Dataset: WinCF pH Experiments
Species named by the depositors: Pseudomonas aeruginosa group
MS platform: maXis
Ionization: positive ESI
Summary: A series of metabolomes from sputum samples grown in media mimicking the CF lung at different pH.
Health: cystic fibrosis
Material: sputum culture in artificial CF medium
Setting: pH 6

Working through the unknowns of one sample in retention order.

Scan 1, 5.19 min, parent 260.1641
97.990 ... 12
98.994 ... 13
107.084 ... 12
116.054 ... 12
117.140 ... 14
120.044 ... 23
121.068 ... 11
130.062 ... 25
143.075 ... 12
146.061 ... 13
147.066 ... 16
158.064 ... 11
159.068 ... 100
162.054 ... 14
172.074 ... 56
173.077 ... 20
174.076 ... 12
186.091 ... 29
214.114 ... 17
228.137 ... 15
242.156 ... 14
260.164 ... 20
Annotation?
Ion C16H22NO2+, likely [M+H]+ of C16H21NO2; structure open.

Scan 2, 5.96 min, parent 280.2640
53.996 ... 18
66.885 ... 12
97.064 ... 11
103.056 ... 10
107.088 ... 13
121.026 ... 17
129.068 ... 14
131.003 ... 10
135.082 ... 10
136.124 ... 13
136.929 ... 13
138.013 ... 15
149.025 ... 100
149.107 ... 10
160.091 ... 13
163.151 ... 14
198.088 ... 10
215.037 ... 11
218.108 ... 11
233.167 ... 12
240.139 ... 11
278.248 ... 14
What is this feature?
Tentative composition C18H34NO+. Much of the strong signal is not assigned to this ion.

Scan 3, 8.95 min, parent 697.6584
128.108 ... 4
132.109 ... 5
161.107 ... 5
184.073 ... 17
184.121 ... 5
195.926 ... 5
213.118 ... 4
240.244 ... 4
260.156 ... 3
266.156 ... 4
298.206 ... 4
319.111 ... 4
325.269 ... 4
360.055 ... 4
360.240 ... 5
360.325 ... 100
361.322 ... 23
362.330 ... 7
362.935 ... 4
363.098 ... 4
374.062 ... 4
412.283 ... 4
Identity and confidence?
Ranked ion formulas (unconfirmed): C46H85N2O2+ (58% of fragment height). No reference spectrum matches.

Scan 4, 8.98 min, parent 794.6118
104.104 ... 5
135.099 ... 5
155.967 ... 5
177.095 ... 5
183.808 ... 5
184.074 ... 100 "C5H15NO4P+"
185.076 ... 15
186.078 ... 8
264.273 ... 6
313.370 ... 6
320.174 ... 6
460.373 ... 7
482.535 ... 7
491.393 ... 5
495.302 ... 17
605.557 ... 5
606.531 ... 5
606.572 ... 8
607.580 ... 8 "C43H75O+ loss of C3H10NO6P"
725.570 ... 5
735.516 ... 6
794.602 ... 5 "C46H85NO7P+ precursor"
What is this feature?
A weak lead: PC O-38:5, C46H84NO7P, [M+H]+. This scan alone may not settle the call. (p = 0.68)

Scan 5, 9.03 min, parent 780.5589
107.084 ... 7
142.029 ... 7
159.089 ... 9
159.120 ... 8
160.095 ... 7
163.093 ... 8
168.056 ... 8
184.074 ... 100 "C5H15NO4P+"
256.176 ... 7
387.277 ... 9
482.501 ... 7
527.326 ... 7
597.488 ... 9
597.570 ... 7
599.506 ... 12
604.583 ... 8 "C43H74N+ loss of CH5O8P"
637.534 ... 9
643.274 ... 14
721.486 ... 12
722.494 ... 8
723.503 ... 17
724.628 ... 8
Identity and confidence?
Tentative composition C44H79NO8P+. This scan alone may not settle the call. (p = 0.59)

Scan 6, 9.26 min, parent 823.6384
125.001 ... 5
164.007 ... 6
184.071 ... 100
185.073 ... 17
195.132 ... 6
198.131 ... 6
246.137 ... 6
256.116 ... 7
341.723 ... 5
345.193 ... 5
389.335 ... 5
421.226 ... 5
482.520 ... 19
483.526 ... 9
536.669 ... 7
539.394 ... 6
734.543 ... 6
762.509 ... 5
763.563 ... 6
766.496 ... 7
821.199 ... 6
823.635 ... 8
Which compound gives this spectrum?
Tentative composition C48H89NO7P+. The selected precursor is its M+1 isotope peak.

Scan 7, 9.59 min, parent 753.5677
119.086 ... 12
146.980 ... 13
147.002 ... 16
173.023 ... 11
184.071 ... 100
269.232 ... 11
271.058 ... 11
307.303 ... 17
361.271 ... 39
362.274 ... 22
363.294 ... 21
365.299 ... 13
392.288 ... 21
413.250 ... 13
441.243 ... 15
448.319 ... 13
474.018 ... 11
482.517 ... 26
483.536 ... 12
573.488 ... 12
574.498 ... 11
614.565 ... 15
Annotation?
Small ions: 119.086 C9H11+. No confident formula. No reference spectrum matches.

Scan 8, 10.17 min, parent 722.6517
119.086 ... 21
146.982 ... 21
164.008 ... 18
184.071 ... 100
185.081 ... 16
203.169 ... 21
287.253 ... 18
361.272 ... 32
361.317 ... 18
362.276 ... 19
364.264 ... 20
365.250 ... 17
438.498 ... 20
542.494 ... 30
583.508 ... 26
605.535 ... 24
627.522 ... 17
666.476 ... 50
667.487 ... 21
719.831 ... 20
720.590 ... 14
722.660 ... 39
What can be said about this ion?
Small ions: 119.086 C9H11+. No confident formula. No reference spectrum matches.

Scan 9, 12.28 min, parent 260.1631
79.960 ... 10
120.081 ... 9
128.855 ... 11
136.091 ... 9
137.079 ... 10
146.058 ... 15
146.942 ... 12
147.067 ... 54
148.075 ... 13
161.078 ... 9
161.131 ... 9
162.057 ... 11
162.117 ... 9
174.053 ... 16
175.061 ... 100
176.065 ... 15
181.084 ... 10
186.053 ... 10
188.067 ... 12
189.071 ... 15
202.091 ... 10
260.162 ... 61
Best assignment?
Small ions: 120.081 C8H10N+. Ranked ion formulas (unconfirmed): C16H22NO2+ (31% of fragment height). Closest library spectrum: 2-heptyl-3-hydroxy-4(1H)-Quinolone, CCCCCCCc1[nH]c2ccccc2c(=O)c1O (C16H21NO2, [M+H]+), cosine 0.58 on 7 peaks; too weak to name it.

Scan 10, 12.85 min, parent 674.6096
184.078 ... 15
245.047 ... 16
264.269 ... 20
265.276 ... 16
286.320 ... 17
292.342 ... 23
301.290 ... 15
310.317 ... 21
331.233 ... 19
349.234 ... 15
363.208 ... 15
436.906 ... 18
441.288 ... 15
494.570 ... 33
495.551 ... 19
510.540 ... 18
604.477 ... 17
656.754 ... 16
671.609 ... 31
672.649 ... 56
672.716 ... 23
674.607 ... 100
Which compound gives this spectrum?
Tentative composition C41H81NNaO4+. Another ion of the same compound would help confirm this.
